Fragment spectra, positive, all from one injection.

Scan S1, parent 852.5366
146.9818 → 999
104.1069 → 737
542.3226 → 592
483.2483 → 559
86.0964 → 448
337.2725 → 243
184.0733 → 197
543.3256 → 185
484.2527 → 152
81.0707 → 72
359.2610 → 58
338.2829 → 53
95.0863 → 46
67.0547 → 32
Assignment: Best ion formula, uncertain: C44H80NNaO11P+. RT = 5.0 min

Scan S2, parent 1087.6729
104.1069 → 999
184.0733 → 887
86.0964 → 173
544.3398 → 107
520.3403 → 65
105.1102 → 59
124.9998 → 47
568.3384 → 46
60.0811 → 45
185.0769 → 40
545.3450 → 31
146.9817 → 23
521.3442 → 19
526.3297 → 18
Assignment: Best ion formula, uncertain: C56H101N2O14P2+. RT = 5.0 min

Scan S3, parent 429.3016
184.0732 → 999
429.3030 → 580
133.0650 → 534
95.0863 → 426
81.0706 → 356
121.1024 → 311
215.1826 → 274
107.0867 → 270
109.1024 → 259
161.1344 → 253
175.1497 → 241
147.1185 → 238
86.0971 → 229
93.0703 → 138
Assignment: By mass alone: 109.1024 C8H13+, 107.0867 C8H11+, 95.0863 C7H11+, 93.0703 C7H9+, 86.0971 C5H12N+, 81.0706 C6H9+. Formula: undetermined. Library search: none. RT = 4.9 min

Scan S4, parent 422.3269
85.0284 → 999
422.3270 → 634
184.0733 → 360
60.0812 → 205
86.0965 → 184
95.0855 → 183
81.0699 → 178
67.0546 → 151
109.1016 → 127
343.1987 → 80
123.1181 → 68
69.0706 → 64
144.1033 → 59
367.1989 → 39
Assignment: By mass alone: 109.1016 C8H13+, 95.0855 C7H11+, 86.0965 C5H12N+, 85.0284 C4H5O2+, 81.0699 C6H9+, 69.0706 C5H9+, 67.0546 C5H7+, 60.0812 C3H10N+. Often a marker: 85.0284 (the acylcarnitine marker); isomers are possible. Formula: undetermined. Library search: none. RT = 4.9 min

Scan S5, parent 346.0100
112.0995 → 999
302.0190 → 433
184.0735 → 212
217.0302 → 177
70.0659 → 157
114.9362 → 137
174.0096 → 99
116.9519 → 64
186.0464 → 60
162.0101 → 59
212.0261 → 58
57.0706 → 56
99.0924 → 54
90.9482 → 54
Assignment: Mass differences fit CO2 to 302.0190. By mass alone: 99.0924 C5H11N2+, 70.0659 C4H8N+, 57.0706 C4H9+. Often a marker: 70.0659 (proline immonium); isomers are possible. Formula: undetermined. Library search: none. RT = 4.8 min

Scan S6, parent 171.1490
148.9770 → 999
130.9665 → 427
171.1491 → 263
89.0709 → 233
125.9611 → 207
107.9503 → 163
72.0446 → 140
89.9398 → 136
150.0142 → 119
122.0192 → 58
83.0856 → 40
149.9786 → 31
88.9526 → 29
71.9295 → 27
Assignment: Best ion formula, uncertain: C9H19N2O+. Much of the strong signal is not assigned to this ion. RT = 4.8 min

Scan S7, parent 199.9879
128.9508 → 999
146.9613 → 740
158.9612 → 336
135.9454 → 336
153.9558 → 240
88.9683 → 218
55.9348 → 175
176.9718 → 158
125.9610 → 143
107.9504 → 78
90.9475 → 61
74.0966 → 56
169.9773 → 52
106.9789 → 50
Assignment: Likely inorganic or metal-containing ion. RT = 4.9 min

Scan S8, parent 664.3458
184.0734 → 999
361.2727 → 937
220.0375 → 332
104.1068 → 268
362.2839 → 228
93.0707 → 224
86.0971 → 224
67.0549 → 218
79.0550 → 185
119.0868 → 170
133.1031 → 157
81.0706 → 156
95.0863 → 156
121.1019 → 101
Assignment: C31H55NO12P+; most likely C31H54NO12P as [M+H]+. No structure assigned. Likely class: Glycerophospholipids. RT = 4.9 min.
Possible structures for C31H54NO12P [M+H]+ (probability): CCCCCC=CCC=CCC=CCC=CCCCC(=O)OC(CO)COP(=O)(O)OCCNCC1(O)OCC(O)C(O)C1O (in silico): 15%; CCCCCC=CCC=CCC=CCC=CCCCC(=O)OCC(O)COP(=O)(O)OCCNCC1(O)OCC(O)C(O)C1O (in silico): 3%; something else: 82%

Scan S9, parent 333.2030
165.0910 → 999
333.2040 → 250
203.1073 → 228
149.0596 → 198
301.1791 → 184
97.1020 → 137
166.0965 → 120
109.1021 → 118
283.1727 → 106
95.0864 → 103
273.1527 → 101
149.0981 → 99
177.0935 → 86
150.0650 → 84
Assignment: Best ion formula, uncertain: C20H29O4+. A better scan would help confirm this. RT = 4.9 min

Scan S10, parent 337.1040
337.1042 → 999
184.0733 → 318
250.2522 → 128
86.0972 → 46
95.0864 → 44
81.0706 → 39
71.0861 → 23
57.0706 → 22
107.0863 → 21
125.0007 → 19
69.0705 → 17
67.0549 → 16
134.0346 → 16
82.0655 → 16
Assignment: By mass alone: 107.0863 C8H11+, 95.0864 C7H11+, 86.0972 C5H12N+, 81.0706 C6H9+, 71.0861 C5H11+, 69.0705 C5H9+, 67.0549 C5H7+, 57.0706 C4H9+. Formula: undetermined. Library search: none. RT = 4.9 min

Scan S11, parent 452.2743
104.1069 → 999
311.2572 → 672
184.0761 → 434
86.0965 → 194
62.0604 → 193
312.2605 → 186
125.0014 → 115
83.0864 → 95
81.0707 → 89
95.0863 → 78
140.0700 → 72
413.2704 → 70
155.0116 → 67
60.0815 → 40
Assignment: Mass differences fit C2H8NO4P to 311.2572. Best ion formula, uncertain: C21H43NO7P+. A better scan would help confirm this. RT = 4.9 min

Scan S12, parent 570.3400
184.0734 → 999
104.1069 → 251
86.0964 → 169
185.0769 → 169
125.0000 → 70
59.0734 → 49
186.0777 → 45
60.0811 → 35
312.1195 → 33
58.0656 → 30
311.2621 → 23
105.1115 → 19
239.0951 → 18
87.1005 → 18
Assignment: By mass alone: 104.1069 C5H14NO+, 86.0964 C5H12N+. Often a marker: 104.1069 (choline); isomers are possible. Formula: undetermined. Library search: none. RT = 5.0 min

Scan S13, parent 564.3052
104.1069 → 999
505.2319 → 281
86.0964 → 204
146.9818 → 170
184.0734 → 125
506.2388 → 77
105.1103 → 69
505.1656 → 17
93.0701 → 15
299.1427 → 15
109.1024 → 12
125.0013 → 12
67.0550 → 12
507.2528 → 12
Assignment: Mass differences fit C3H9N to 505.2319. A weak lead: LPC 20:5, C28H48NO7P, [M+Na]+. RT = 4.9 min

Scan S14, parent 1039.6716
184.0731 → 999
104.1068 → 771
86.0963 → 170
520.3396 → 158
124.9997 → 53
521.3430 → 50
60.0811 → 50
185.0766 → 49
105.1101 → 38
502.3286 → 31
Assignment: Best ion formula, uncertain: C52H101N2O14P2+. Likely class: Glycerophospholipids. RT = 5.0 min

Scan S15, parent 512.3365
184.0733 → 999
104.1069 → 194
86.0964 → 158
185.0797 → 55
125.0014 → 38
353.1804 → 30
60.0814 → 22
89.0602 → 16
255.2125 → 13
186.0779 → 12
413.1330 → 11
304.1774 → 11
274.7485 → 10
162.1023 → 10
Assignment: A weak lead: LPC 16:0;O, C24H50NO8P, [M+H]+. Another ion of the same compound would help confirm this. RT = 4.9 min

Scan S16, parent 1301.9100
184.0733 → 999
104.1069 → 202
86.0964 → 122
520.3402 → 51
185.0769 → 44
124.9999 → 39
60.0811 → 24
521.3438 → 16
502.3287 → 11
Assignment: By mass alone: 104.1069 C5H14NO+, 86.0964 C5H12N+. Often a marker: 104.1069 (choline); isomers are possible. Formula: undetermined. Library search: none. RT = 5.0 min

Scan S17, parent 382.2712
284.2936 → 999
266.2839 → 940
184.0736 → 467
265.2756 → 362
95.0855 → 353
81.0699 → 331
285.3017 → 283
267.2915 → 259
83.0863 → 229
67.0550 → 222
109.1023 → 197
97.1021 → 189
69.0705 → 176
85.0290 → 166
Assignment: Mass differences fit H3PO4 to 284.2936. A weak lead: SPBP 18:0;O2, C18H40NO5P, [M+H]+. RT = 4.9 min

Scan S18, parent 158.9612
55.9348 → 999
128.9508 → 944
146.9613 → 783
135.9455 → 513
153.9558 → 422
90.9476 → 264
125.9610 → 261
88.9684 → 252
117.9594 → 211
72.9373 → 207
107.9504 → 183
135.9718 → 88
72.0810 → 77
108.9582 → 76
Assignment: Likely inorganic or metal-containing ion. RT = 4.9 min

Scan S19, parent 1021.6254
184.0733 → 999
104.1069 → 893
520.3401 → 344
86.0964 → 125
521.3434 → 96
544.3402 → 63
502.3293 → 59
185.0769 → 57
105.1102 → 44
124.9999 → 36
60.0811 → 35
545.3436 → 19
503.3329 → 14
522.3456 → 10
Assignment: By mass alone: 104.1069 C5H14NO+, 86.0964 C5H12N+. Often a marker: 104.1069 (choline); isomers are possible. Formula: undetermined. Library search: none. RT = 5.0 min

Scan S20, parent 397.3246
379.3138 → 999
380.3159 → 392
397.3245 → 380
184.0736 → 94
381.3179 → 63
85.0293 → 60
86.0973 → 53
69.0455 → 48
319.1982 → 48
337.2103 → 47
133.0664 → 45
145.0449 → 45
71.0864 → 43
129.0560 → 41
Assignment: Mass differences fit H2O to 379.3138. By mass alone: 86.0973 C5H12N+, 85.0293 C4H5O2+. Formula: undetermined. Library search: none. RT = 4.9 min

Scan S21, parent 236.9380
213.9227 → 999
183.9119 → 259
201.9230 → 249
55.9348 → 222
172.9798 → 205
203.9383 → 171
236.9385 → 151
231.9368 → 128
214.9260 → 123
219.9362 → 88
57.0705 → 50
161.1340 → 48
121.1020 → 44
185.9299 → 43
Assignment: Likely inorganic or metal-containing ion. RT = 4.8 min

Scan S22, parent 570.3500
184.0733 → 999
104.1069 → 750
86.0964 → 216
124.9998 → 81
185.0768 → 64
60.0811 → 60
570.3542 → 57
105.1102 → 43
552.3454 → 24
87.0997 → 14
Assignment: C30H53NO7P+; most likely C30H52NO7P as [M+H]+. No structure assigned. Likely class: Glycerophospholipids. A better scan would help confirm this. RT = 5.1 min

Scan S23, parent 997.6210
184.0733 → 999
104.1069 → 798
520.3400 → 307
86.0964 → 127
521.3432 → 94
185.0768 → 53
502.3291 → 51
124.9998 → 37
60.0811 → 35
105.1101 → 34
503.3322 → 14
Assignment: By mass alone: 104.1069 C5H14NO+, 86.0964 C5H12N+. Often a marker: 104.1069 (choline); isomers are possible. Formula: undetermined. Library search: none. RT = 5.0 min

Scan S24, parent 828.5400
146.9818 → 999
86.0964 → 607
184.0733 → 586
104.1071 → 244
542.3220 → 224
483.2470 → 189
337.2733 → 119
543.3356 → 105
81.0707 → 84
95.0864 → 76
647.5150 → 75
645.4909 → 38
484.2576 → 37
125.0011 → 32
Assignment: C44H79NO11P+; most likely C44H78NO11P as [M+H]+. No structure assigned. Likely class: Glycerophospholipids. A better scan would help confirm this. RT = 5.0 min.
Possible structures for C44H78NO11P [M+H]+ (probability): CCCCCC=CCC1C(=CC2OC2CCCC(=O)OC(COC(=O)CCCCCCCCCCCCCCC)COP(=O)([O-])OCC[N+](C)(C)C)C(=O)CC1O: 33%; CCCCCCCCCCCCCCCC(=O)OCC(COP(=O)([O-])OCC[N+](C)(C)C)OC(=O)CCCC=CCC1OC1C=C1C(=O)CC(O)C1CCCCC: 3%; CCCCCC=CCC1OC1C=C1C(=O)CC(O)C1CCCC(=O)OC(COC(=O)CCCCCCCCCCCCCCC)COP(=O)([O-])OCC[N+](C)(C)C: 3%; something else: 61%

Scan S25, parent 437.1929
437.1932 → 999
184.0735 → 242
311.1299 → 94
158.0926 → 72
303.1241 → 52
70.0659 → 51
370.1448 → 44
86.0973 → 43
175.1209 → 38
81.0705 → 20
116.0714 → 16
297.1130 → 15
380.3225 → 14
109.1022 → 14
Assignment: By mass alone: 116.0714 C5H10NO2+, 109.1022 C8H13+, 86.0973 C5H12N+, 81.0705 C6H9+, 70.0659 C4H8N+. Often a marker: 70.0659 (proline immonium); isomers are possible. Formula: undetermined. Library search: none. RT = 5.0 min

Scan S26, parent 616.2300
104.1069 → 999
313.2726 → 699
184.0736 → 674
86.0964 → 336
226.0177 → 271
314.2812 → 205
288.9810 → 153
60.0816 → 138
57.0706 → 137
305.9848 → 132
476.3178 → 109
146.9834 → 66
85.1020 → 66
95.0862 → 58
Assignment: By mass alone: 104.1069 C5H14NO+, 95.0862 C7H11+, 86.0964 C5H12N+, 85.1020 C6H13+, 60.0816 C3H10N+, 57.0706 C4H9+. Often a marker: 104.1069 (choline); isomers are possible. Formula: undetermined. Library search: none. RT = 4.9 min

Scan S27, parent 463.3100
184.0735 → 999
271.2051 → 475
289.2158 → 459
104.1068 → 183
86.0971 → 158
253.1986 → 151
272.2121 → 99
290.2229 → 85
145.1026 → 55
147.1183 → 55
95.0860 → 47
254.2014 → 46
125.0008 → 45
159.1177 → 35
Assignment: By mass alone: 104.1068 C5H14NO+, 86.0971 C5H12N+. Often a marker: 104.1068 (choline); isomers are possible. Formula: undetermined. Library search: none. RT = 4.9 min

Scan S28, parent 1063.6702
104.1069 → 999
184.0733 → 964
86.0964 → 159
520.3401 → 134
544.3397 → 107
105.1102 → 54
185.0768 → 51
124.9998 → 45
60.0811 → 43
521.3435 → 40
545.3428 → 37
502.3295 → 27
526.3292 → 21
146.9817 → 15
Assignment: By mass alone: 104.1069 C5H14NO+, 86.0964 C5H12N+. Often a marker: 104.1069 (choline); isomers are possible. Formula: undetermined. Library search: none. RT = 5.0 min

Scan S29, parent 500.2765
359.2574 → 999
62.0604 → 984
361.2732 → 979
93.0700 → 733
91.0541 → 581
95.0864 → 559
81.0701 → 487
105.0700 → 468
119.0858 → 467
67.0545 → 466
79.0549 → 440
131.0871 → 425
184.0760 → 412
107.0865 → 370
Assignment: Mass differences fit C2H8NO4P to 359.2574. Best ion formula, uncertain: C25H43NO7P+. RT = 4.9 min

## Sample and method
Source: Homo sapiens
MS platform: Q Exactive
Preparation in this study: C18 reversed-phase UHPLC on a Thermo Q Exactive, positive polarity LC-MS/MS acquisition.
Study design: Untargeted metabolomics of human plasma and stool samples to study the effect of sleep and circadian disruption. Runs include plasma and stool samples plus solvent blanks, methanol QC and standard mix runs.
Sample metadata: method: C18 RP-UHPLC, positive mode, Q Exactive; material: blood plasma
Dataset: ONR HumanStudy
Keywords: Sleep
